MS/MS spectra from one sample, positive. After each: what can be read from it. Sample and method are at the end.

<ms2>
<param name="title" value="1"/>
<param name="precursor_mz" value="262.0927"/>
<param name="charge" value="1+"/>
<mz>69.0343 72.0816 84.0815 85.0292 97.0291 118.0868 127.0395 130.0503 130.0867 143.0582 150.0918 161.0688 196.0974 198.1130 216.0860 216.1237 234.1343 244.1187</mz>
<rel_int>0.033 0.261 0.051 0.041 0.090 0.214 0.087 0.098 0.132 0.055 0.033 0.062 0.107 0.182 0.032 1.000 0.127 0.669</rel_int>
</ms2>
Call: Ion formula probably C10H16NO7+. Another ion of the same compound would help confirm this. Much of the strong signal is not assigned to this ion. Elutes at 2.7 min.

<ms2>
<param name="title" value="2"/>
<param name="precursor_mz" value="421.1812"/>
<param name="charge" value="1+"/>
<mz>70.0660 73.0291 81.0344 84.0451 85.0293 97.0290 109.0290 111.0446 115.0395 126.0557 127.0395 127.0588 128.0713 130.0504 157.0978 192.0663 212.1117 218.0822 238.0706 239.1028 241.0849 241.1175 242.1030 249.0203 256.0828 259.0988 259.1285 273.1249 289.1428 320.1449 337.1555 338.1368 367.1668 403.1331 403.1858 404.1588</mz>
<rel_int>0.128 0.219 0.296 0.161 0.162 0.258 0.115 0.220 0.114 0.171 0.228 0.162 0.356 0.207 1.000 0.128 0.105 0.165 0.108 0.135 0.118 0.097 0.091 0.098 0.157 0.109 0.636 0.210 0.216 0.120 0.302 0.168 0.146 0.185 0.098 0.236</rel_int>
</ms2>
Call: Low-mass fragments fit 157.0978 C7H13N2O2+, 130.0504 C5H8NO3+, 128.0713 C6H10NO2+, 127.0395 C6H7O3+, 126.0557 C6H8NO2+, 115.0395 C5H7O3+, 111.0446 C6H7O2+, 109.0290 C6H5O2+, 97.0290 C5H5O2+, 85.0293 C4H5O2+, 84.0451 C4H6NO+, 81.0344 C5H5O+, 73.0291 C3H5O2+, 70.0660 C4H8N+. Often a marker: 84.0451 (glutamate or glutamine fragment); isomers are possible. Elutes at 2.7 min.

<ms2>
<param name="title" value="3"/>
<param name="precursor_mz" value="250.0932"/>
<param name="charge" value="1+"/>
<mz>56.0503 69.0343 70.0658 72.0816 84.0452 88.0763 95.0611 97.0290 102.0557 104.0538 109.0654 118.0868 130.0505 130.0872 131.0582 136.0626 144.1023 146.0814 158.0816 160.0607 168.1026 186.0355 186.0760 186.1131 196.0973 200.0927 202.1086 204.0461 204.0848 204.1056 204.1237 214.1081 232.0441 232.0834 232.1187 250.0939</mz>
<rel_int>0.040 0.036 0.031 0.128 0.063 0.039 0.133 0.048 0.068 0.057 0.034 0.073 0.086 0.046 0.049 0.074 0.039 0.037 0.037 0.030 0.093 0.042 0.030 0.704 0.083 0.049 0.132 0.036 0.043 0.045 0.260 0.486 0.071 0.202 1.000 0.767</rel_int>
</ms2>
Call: Mass differences fit H2O to 232.0834. Low-mass fragments fit 136.0626 C5H6N5+, 130.0505 C5H8NO3+, 118.0868 C5H12NO2+, 102.0557 C4H8NO2+, 95.0611 C5H7N2+, 84.0452 C4H6NO+, 72.0816 C4H10N+. Elutes at 2.7 min.

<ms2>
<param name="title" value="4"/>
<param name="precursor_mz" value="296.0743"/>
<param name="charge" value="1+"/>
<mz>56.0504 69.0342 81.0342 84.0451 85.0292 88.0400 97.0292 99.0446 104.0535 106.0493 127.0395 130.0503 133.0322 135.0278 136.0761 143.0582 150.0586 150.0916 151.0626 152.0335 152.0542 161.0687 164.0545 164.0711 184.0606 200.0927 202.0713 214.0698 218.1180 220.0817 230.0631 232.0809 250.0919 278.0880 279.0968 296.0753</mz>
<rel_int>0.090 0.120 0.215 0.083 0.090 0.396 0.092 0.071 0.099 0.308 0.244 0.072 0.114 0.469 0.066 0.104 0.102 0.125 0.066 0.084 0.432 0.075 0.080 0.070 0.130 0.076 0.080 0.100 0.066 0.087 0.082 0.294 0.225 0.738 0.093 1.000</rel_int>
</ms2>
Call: Ion formula probably C11H15NNaO7+. Another ion of the same compound would help confirm this. Elutes at 2.8 min.

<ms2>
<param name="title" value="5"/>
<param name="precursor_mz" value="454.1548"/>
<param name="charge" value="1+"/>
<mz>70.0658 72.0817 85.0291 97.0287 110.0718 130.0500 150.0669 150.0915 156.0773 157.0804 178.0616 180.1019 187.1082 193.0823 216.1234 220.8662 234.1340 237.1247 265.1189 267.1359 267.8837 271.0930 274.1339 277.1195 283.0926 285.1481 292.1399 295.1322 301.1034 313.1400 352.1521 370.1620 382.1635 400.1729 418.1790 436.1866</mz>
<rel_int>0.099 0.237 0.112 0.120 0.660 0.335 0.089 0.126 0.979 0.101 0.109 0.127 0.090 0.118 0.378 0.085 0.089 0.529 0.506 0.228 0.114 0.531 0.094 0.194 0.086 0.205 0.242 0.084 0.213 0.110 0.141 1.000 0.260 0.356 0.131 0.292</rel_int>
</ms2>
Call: Ion formula probably C17H28NO13+. Another ion of the same compound would help confirm this. Elutes at 2.7 min.

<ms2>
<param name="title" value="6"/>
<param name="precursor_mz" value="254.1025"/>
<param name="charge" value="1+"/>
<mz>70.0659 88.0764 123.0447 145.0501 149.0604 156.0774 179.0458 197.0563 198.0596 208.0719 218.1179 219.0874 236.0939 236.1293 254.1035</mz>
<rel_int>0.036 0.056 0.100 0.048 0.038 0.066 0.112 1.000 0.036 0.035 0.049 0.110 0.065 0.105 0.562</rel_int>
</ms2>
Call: Ion formula probably C12H16NO5+. A better scan would help confirm this. Much of the strong signal is not assigned to this ion. Elutes at 2.7 min.

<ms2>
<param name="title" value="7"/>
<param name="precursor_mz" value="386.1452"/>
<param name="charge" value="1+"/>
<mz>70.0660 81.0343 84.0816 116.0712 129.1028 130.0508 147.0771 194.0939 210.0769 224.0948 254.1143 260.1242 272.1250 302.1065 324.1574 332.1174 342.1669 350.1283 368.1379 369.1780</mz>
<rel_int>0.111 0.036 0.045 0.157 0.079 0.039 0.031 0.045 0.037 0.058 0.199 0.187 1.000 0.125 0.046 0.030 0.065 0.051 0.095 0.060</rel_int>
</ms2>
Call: Low-mass fragments fit 129.1028 C6H13N2O+, 116.0712 C5H10NO2+, 70.0660 C4H8N+. Tentative formulas, best first: C18H20N5O5+ (score 0.24, explains 69%). Elutes at 2.7 min.

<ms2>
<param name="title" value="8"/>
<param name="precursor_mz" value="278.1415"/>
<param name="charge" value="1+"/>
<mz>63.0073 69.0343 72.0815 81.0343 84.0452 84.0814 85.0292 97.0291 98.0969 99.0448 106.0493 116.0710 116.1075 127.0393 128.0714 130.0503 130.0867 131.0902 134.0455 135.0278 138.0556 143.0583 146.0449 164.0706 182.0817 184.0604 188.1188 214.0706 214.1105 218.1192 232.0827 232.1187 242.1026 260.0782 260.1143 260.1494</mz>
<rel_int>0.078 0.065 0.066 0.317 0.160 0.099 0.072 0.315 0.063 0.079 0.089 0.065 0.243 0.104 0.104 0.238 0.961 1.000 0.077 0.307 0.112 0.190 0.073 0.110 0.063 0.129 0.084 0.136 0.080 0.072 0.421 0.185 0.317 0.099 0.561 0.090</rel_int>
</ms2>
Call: Low-mass fragments fit 130.0867 C6H12NO2+, 130.0503 C5H8NO3+, 128.0714 C6H10NO2+, 116.1075 C6H14NO+, 116.0710 C5H10NO2+, 99.0448 C5H7O2+, 98.0969 C6H12N+, 85.0292 C4H5O2+, 84.0814 C5H10N+, 84.0452 C4H6NO+, 72.0815 C4H10N+, 69.0343 C4H5O+. Often a marker: 84.0452 (glutamate or glutamine fragment); isomers are possible. Elutes at 2.8 min.

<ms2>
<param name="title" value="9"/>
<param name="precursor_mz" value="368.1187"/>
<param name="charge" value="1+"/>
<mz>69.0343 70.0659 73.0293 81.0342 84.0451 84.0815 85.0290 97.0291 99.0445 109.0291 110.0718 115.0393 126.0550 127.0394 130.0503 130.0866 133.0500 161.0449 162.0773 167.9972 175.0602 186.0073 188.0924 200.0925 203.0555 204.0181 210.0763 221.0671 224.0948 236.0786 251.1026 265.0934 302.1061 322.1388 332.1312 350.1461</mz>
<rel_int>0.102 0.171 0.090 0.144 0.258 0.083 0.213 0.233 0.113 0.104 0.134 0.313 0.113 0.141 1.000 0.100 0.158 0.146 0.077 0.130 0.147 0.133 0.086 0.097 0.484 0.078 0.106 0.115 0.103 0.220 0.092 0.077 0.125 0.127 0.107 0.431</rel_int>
<label>"C4H5O+" "C4H8N+" "C3H5O2+" "C5H5O+" "C4H6NO+" "C5H10N+" "C4H5O2+" "C5H5O2+" "C5H7O2+" "C6H5O2+" "" "C5H7O3+" "C6H8NO2+" "C6H7O3+" "C5H8NO3+" "C6H12NO2+" "C5H9O4+" "C6H9O5+" "C6H12NO4+" "" "C7H11O5+" "" "C8H14NO4+" "C9H14NO4+" "C8H11O6+" "" "C10H12NO4+" "C8H13O7+" "" "" "" "C10H17O8+" "" "" "" ""</label>
</ms2>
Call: Ion formula probably C13H22NO11+. Estimated probability 0.51. Elutes at 2.7 min.

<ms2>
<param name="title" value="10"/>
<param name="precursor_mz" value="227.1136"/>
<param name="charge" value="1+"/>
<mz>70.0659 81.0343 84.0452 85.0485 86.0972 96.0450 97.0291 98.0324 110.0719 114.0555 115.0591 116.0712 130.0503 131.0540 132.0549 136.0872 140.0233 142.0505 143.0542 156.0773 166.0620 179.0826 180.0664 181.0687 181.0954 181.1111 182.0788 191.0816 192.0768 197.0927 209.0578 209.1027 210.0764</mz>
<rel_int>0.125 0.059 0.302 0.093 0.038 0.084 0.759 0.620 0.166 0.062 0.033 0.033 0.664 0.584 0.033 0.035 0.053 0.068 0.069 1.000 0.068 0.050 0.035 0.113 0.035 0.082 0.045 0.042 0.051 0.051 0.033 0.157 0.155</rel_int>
<label>"C4H8N+" "C5H5O+" "C4H6NO+" "" "" "C5H6NO+" "C5H5O2+" "" "C5H8N3+" "C5H8NO2+" "" "" "C5H8NO3+ (C4H7N3 lost)" "" "" "" "" "C6H8NO3+ (C3H7N3 lost)" "" "C6H10N3O2+ (C3H5NO lost)" "C7H8N3O2+ (C2H7NO lost)" "" "" "" "" "" "" "" "C9H10N3O2+ (H2O + NH3 lost)" "" "" "" ""</label>
</ms2>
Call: [M+H]+ of C9H14N4O3; a weak lead is Alanylhistidine, CC(N)C(=O)NC(Cc1cnc[nH]1)C(=O)O or something close to it. Estimated probability 0.50. Elutes at 2.7 min.
Candidates for C9H14N4O3 [M+H]+, with the chance of each: 16% Alanylhistidine, CC(N)C(=O)NC(Cc1cnc[nH]1)C(=O)O; 84% other

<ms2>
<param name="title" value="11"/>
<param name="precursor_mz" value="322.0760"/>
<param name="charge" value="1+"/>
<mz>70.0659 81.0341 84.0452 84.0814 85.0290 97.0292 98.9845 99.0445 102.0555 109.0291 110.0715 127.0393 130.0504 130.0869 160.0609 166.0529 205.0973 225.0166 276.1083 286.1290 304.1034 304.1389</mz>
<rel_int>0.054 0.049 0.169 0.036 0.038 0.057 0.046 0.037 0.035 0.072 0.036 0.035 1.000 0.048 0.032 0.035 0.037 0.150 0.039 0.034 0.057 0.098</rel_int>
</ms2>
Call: Low-mass fragments fit 130.0504 C5H8NO3+, 109.0291 C6H5O2+, 97.0292 C5H5O2+, 84.0452 C4H6NO+, 70.0659 C4H8N+. Often a marker: 84.0452 (glutamate or glutamine fragment); isomers are possible. Elutes at 2.7 min.

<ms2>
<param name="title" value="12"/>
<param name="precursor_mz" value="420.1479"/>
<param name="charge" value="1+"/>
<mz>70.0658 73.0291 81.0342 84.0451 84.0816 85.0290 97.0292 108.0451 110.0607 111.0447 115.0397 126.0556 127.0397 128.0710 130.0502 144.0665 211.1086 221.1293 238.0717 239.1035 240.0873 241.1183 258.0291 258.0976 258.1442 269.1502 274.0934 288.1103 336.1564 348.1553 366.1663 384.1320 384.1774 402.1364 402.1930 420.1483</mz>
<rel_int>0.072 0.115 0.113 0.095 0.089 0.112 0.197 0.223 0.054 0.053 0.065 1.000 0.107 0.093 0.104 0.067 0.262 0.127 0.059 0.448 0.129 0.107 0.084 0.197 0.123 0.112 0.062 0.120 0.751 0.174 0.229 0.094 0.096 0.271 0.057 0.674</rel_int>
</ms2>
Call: Mass differences fit C6H10O5 to 258.0976. Low-mass fragments fit 144.0665 C6H10NO3+, 130.0502 C5H8NO3+, 128.0710 C6H10NO2+, 127.0397 C6H7O3+, 126.0556 C6H8NO2+, 115.0397 C5H7O3+, 111.0447 C6H7O2+, 110.0607 C6H8NO+, 108.0451 C6H6NO+, 97.0292 C5H5O2+, 85.0290 C4H5O2+, 84.0816 C5H10N+, 84.0451 C4H6NO+, 81.0342 C5H5O+, 73.0291 C3H5O2+, 70.0658 C4H8N+. Elutes at 2.7 min.

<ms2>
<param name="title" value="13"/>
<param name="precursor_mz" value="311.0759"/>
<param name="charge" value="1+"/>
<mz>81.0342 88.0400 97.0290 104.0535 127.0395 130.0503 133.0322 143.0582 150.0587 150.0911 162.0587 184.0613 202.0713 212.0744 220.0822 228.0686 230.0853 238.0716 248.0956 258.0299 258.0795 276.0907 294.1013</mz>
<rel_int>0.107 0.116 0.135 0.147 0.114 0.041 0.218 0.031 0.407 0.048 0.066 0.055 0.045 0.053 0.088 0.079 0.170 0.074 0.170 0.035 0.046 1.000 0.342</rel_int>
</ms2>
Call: Low-mass fragments fit 127.0395 C6H7O3+, 97.0290 C5H5O2+, 88.0400 C3H6NO2+, 81.0342 C5H5O+. Elutes at 2.7 min.

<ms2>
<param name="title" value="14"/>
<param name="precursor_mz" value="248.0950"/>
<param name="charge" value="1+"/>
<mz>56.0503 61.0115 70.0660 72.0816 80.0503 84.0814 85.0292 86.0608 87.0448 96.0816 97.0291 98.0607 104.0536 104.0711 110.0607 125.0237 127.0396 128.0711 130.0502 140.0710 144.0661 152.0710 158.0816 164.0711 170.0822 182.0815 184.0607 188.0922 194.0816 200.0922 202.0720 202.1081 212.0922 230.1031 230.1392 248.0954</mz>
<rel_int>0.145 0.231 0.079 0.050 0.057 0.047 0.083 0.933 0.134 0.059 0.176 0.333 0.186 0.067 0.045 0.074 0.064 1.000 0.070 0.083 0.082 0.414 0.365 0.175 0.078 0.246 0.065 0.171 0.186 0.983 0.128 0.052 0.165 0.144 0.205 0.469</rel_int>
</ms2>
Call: Mass differences fit CH4S to 200.0922. Tentative formulas, best first: C10H18NO4S+ (score 0.80, explains 89%). The first would be C10H17NO4S as [M+H]+. Assuming C10H18NO4S+: peaks explained: 212.0922 C10H14NO4+, 202.1081 C9H16NO4+, 200.0922 C9H14NO4+, 194.0816 C10H12NO3+, 188.0922 C8H14NO4+, 184.0607 C8H10NO4+, 182.0815 C9H12NO3+, 170.0822 C8H12NO3+, 164.0711 C9H10NO2+, 158.0816 C7H12NO3+, 152.0710 C8H10NO2+, 144.0661 C6H10NO3+, 140.0710 C7H10NO2+, 130.0502 C5H8NO3+, 128.0711 C6H10NO2+, 127.0396 C6H7O3+, 125.0237 C6H5O3+, 110.0607 C6H8NO+, 104.0711 C4H10NO2+, 104.0536 C4H10NS+, 98.0607 C5H8NO+, 97.0291 C5H5O2+, 96.0816 C6H10N+, 87.0448 C4H7O2+, 86.0608 C4H8NO+, 85.0292 C4H5O2+, 84.0814 C5H10N+, 80.0503 C5H6N+, 72.0816 C4H10N+, 70.0660 C4H8N+, 61.0115 C2H5S+, 56.0503 C3H6N+. Elutes at 2.7 min.

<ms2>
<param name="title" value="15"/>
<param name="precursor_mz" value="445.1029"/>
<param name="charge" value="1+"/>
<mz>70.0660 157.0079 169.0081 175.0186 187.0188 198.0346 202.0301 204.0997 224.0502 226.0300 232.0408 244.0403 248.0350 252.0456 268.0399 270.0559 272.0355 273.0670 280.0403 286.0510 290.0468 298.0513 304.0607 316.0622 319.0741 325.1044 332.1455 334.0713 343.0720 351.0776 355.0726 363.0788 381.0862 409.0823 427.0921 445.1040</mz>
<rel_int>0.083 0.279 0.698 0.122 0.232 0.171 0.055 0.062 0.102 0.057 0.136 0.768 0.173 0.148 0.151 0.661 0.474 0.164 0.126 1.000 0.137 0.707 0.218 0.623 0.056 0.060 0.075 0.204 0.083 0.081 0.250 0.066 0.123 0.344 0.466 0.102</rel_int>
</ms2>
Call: Mass differences fit C5H7NO3 to 316.0622. Low-mass fragments fit 70.0660 C4H8N+. Elutes at 2.8 min.

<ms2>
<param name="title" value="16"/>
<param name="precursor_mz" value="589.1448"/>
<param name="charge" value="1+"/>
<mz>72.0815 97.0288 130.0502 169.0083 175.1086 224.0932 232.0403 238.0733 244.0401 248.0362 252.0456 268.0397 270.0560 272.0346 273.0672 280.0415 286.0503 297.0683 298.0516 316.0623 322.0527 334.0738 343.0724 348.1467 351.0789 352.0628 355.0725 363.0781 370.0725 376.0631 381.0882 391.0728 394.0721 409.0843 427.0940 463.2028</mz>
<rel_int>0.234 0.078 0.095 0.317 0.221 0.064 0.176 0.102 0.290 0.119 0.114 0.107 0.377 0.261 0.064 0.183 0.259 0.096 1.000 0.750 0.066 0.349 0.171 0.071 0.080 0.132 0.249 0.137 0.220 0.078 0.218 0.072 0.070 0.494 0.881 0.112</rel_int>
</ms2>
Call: Mass differences fit C6H10O5 to 427.0940, C6H12O6 to 409.0843. Low-mass fragments fit 130.0502 C5H8NO3+, 97.0288 C5H5O2+, 72.0815 C4H10N+. Elutes at 2.7 min.

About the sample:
Source given for the study: cereal vinegar sediment (food)
Mass spectrometer: Q Exactive HF-X
Study design: Untargeted LC-MS/MS profiling of the metabolite composition of cereal vinegar sediment, a precipitate from traditional grain vinegar. Runs are replicate extracts of the same sediment in positive mode; the hepatoprotective mouse study is not part of these runs.
Sample: material: cereal vinegar sediment; extract: 80% methanol; method: positive mode, HSS T3, Q Exactive HF-X
Dataset: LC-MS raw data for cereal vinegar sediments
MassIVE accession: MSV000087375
